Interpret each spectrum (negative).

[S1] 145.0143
(55.0189, 5%)[C3H3O- loss of C2H2O4] (57.0344, 10%)[C3H5O- loss of C2O4] (59.0137, 10%)[C2H3O2- loss of C3H2O3] (71.0138, 49%)[C3H3O2- loss of C2H2O3] (72.9930, 6%)[C2HO3- loss of C3H4O2] (73.0295, 12%)[C3H5O2- loss of C2O3] (74.0247, 6%) (83.0142, 5%)[C4H3O2- loss of CH2O3]
(84.0456, 11%) (87.0088, 28%)[C3H3O3- loss of C2H2O2] (101.0244, 30%)[C4H5O3- loss of CO2] (102.0561, 100%) (109.0408, 7%) (115.0038, 21%)[C4H3O4- loss of CH2O] (127.0042, 6%)[C5H3O4- loss of H2O] (127.0515, 5%)
(128.0353, 41%) (145.0144, 11%)[precursor]
-> C5H5O5-; most likely C5H6O5 as [M-H]-. No structure assigned. Collision energy 27.5.
Possible structures for C5H6O5 [M-H]- (probability): 3-hydroxy-3-(hydroxymethyl)oxolane-2,5-dione, O=C1CC(O)(CO)C(=O)O1, p=8%; 3,4-dihydroxy-5-oxooxolane-2-carbaldehyde, O=CC1OC(=O)C(O)C1O, p=7%; 2,5-dihydroxy-3,4-dioxopentanal, O=CC(O)C(=O)C(=O)CO, p=6%; none of these, p=79%

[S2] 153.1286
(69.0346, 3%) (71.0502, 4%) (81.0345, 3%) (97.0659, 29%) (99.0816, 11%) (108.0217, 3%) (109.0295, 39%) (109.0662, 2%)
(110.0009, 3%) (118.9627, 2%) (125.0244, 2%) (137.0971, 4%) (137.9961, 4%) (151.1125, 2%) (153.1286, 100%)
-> C10H17O-; most likely C10H18O as [M-H]-. No structure assigned. Collision energy 27.5.

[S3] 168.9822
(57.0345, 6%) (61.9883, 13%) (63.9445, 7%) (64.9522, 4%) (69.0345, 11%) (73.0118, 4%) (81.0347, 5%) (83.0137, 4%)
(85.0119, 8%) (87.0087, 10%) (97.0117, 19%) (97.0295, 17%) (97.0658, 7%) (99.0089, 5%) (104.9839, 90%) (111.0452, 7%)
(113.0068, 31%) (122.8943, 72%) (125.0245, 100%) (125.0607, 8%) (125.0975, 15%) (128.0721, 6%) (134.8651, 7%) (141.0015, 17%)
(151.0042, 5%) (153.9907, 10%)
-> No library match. No formula scored well. Low-mass fragments fit 87.0087 C3H3O3-. Collision energy 27.5.

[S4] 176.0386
(70.9961, 36%)[C3H3S-] (89.0067, 100%)[C3H5OS- loss of C3H5NO2]
-> [M-H]- of C6H11NO3S; best candidate, uncertain: S-(1-Propenyl)-cysteine sulfoxide, CC=C[S+]([O-])CC(N)C(=O)O. Likely class: Carboxylic acids and derivatives. Collision energy 27.5.
Possible structures for C6H11NO3S [M-H]- (probability): S-(1-Propenyl)-cysteine sulfoxide, CC=C[S+]([O-])CC(N)C(=O)O, p=53%; none of these, p=47%

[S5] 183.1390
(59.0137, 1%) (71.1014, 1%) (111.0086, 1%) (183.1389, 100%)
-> C11H19O2-; most likely C11H20O2 as [M-H]-. No structure assigned. Collision energy 27.5.

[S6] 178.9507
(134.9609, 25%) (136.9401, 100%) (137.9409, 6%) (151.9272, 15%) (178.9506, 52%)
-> Likely inorganic or metal-containing ion. Collision energy 27.5.

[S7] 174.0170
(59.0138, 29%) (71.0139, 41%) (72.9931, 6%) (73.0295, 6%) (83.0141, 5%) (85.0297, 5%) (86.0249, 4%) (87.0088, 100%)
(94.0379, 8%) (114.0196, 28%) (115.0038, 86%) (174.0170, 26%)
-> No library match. No formula scored well. Low-mass fragments fit 115.0038 C4H3O4-, 83.0141 C4H3O2-, 72.9931 C2HO3-, 71.0139 C3H3O2-, 59.0138 C2H3O2-. Collision energy 27.5.

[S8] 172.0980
(93.0346, 8%)[C6H5O- loss of C2H9NO2] (128.1082, 5%)[C7H14NO- loss of CO2] (130.0874, 100%)[C6H12NO2- loss of C2H2O] (172.0977, 14%)[precursor]
-> [M-H]- of C8H15NO3; a weak lead is N-acetyl-l-leucine, CC(=O)NC(CC(C)C)C(=O)O or something close to it. Likely class: Carboxylic acids and derivatives. Collision energy 27.5.
Possible structures for C8H15NO3 [M-H]- (probability): N-acetyl-l-leucine, CC(=O)NC(CC(C)C)C(=O)O, p=51%; N-Acetyl-allo-isoleucine, CCC(C)C(NC(C)=O)C(=O)O, p=19%; none of these, p=30%

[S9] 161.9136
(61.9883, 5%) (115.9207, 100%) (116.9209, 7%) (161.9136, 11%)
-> Likely inorganic or metal-containing ion. Collision energy 27.5.

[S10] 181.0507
(59.0139, 31%)[C2H3O2-] (61.9883, 100%) (65.0032, 14%)[C4HO-] (65.9404, 5%) (66.9482, 5%) (71.0138, 38%)[C3H3O2-] (73.0296, 9%)[C3H5O2-] (81.0348, 5%)[C5H5O-]
(85.0295, 5%)[C4H5O2- loss of C5H4O2] (89.0246, 21%)[C3H5O3- loss of C6H4O] (93.0346, 78%)[C6H5O- loss of C3H4O3] (95.0136, 7%)[C5H3O2- loss of C4H6O2] (96.9601, 38%) (97.0294, 4%)[C5H5O2- loss of C4H4O2] (101.0247, 22%)[C4H5O3- loss of C5H4O] (107.0502, 9%)[C7H7O- loss of C2H2O3]
(108.0218, 10%)[C6H4O2-•] (108.0331, 5%) (108.8995, 6%) (109.0295, 15%)[C6H5O2- loss of C3H4O2] (109.0657, 5%)[C7H9O- loss of C2O3] (121.0294, 26%)[C7H5O2- loss of C2H4O2] (123.0088, 7%) (135.0451, 10%)[C8H7O2- loss of CH2O2]
(136.9882, 6%) (137.0245, 19%)[C7H5O3- loss of C2H4O] (137.0608, 62%)[C8H9O2- loss of CO2] (137.0719, 28%) (137.0966, 6%) (149.0241, 5%)[C8H5O3- loss of CH4O] (151.0037, 39%) (151.0400, 12%)[C8H7O3- loss of CH2O]
(163.0034, 5%) (163.0616, 5%) (166.0270, 65%)[C8H6O4-•] (181.0506, 49%)[precursor]
-> The ion is C9H9O4-. Collision energy 27.5.

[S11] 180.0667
(72.0092, 8%)[C2H2NO2-] (93.0346, 5%)[C6H5O- loss of C3H5NO2] (106.0426, 4%) (107.0503, 37%)[C7H7O- loss of C2H3NO2] (119.0503, 100%)[C8H7O- loss of CH3NO2] (120.0536, 4%) (134.0611, 4%)[C8H8NO- loss of CH2O2] (136.0406, 5%)[C7H6NO2- loss of C2H4O]
(136.0769, 79%)[C8H10NO- loss of CO2] (151.0037, 4%) (163.0400, 13%)[C9H7O3- loss of NH3] (166.0269, 5%) (180.0668, 60%)[precursor]
-> [M-H]- of C9H11NO3; best candidate, uncertain: Tyrosine, NC(Cc1ccc(O)cc1)C(=O)O. This spectrum alone may not be enough to confirm it. Collision energy 27.5.
Possible structures for C9H11NO3 [M-H]- (probability): Tyrosine, NC(Cc1ccc(O)cc1)C(=O)O, p=51%; none of these, p=49%

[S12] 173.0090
(57.0344, 5%)[C3H5O-] (59.0138, 11%)[C2H3O2-] (61.9883, 6%) (67.0189, 19%)[C4H3O-] (69.0344, 5%) (71.0138, 27%)[C3H3O2-] (72.9931, 7%)[C2HO3-] (73.0294, 21%)[C3H5O2- loss of C3O4]
(83.0138, 5%)[C4H3O2- loss of C2H2O4] (83.0501, 9%) (85.0295, 8%)[C4H5O2- loss of C2O4] (87.0086, 5%)[C3H3O3- loss of C3H2O3] (93.0346, 100%) (97.0117, 5%) (99.0089, 22%)[C4H3O3- loss of C2H2O3] (99.0452, 6%)
(100.9260, 6%) (111.0088, 5%)[C5H3O3- loss of CH2O3] (111.0452, 15%) (111.0818, 14%) (112.9882, 71%)[C4HO4- loss of C2H4O2] (114.0198, 5%) (115.0035, 7%)[C4H3O4- loss of C2H2O2] (124.9883, 9%)
(137.0248, 8%) (142.9986, 39%)[C5H3O5- loss of CH2O]
-> The ion is C6H5O6-. Collision energy 27.5.

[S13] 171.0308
(58.9961, 35%)[C2H3S-] (61.9883, 16%) (70.9960, 33%)[C3H3S-] (73.0117, 100%)[C3H5S- loss of C5H6S] (97.0118, 28%)[C5H5S- loss of C3H6S] (99.0089, 7%) (99.9259, 53%) (110.0196, 4%)
(111.0274, 5%)[C6H7S- loss of C2H4S] (115.9207, 7%) (124.8913, 20%) (125.0431, 21%)[C7H9S- loss of CH2S] (127.0766, 17%) (127.1129, 5%) (137.0432, 43%)[C8H9S- loss of H2S] (171.0309, 38%)[precursor]
-> Ion formula probably C8H11S2-. Collision energy 27.5.

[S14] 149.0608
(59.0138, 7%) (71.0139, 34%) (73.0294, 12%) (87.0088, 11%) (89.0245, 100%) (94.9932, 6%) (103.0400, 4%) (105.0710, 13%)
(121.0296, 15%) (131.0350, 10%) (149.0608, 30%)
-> Ion formula probably C9H9O2-. This spectrum alone may not be enough to confirm it. Collision energy 27.5.

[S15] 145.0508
(57.0345, 34%)[C3H5O- loss of C3H4O3] (59.0137, 20%)[C2H3O2- loss of C4H6O2] (71.0138, 51%)[C3H3O2- loss of C3H6O2] (71.0502, 33%)[C4H7O- loss of C2H2O3] (71.0894, 5%) (73.0295, 16%)[C3H5O2- loss of C3H4O2] (74.0248, 5%) (81.0343, 11%)[C5H5O- loss of CH2O2 + H2O]
(83.0139, 10%)[C4H3O2- loss of C2H6O2] (83.0503, 37%)[C5H7O- loss of CH2O3] (84.0454, 8%) (85.0296, 14%)[C4H5O2- loss of C2H4O2] (87.0088, 58%)[C3H3O3- loss of C3H6O] (99.0086, 5%)[C4H3O3- loss of C2H6O] (99.0452, 17%)[C5H7O2- loss of CH2O2] (99.0814, 8%)
(101.0237, 6%)[C4H5O3- loss of C2H4O] (101.0609, 25%)[C5H9O2- loss of CO2] (101.1371, 5%) (102.0562, 100%) (113.0245, 45%)[C5H5O3- loss of CH4O] (115.0036, 18%)[C4H3O4- loss of C2H6] (117.0347, 10%) (118.0298, 15%)
(127.0034, 11%) (127.0400, 23%)[C6H7O3- loss of H2O] (127.0508, 9%) (128.0357, 33%) (145.0499, 63%)[precursor]
-> The ion is C6H9O4-. Collision energy 27.5.

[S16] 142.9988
(53.0029, 4%)[C3HO- loss of C2H2O4] (55.0187, 3%)[C3H3O- loss of C2O4] (56.9804, 3%) (57.0345, 2%) (59.0138, 3%)[C2H3O2- loss of C3O3] (61.9883, 7%) (68.9980, 3%)[C3HO2- loss of C2H2O3] (69.0345, 8%)
(70.9961, 5%) (71.0138, 28%)[C3H3O2- loss of C2O3] (71.0505, 2%) (72.9932, 2%)[C2HO3- loss of C3H2O2] (73.0117, 2%) (73.0293, 3%) (81.0345, 6%) (83.0138, 3%)
(83.0501, 3%) (85.0294, 11%) (87.0088, 7%)[C3H3O3- loss of C2O2] (87.0452, 4%) (96.9931, 6%)[C4HO3- loss of CH2O2] (97.0118, 11%) (97.0296, 8%) (99.0087, 2%)[C4H3O3- loss of CO2]
(99.0270, 2%) (99.0455, 3%) (109.0116, 4%) (112.9879, 9%)[C4HO4- loss of CH2O] (113.0247, 3%) (115.0225, 3%) (116.0500, 3%) (124.9881, 13%)
(125.0246, 9%) (127.9761, 6%)[C4O5-•] (140.9828, 3%) (142.9993, 100%)[precursor]
-> Ion formula probably C5H3O5-. This spectrum alone may not be enough to confirm it. Collision energy 27.5.

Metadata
Source given for the study: Allium macrostemon
MS platform: Q Exactive
Data set: Reference metabolome of Allium macrostemon, several tissues, redundant spectra removed
